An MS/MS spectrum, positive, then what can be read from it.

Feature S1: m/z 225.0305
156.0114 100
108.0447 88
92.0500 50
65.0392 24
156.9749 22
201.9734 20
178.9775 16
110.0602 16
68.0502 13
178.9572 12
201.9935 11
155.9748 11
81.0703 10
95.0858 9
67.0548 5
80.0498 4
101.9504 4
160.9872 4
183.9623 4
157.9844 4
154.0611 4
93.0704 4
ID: Likely formula C7H10N2O3S ([M+Na]+, ion C7H10N2NaO3S+). Class: Benzene and substituted derivatives. Elutes at 4.3 min.
Assigned peaks: 65.0392 = C5H5+; 67.0548 = C5H7+; 68.0502 = C4H6N+; 80.0498 = C5H6N+; 81.0703 = C6H9+; 92.0500 = C6H6N+; 108.0447 = C6H6NO+; 110.0602 = C6H8NO+; 156.0114 = C6H6NO2S+; 178.9775 = C6H4NaO3S+
Structure candidates for C7H10N2O3S [M+Na]+, most likely first: 0.18 4-amino-N-methoxybenzenesulfonamide, CONS(=O)(=O)c1ccc(N)cc1; 0.07 4-amino-N-hydroxy-N-methylbenzenesulfonamide, CN(O)S(=O)(=O)c1ccc(N)cc1; 0.75 not listed

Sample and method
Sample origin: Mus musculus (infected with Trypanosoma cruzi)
MS platform: Q Exactive
Sample: method: polar C18, positive mode, Q Exactive; material: blood plasma; health: acute Chagas disease; latitude and longitude as deposited: 35.19 N, 97.44 W; extract: methanol (100%); treatment: carnitine
Study: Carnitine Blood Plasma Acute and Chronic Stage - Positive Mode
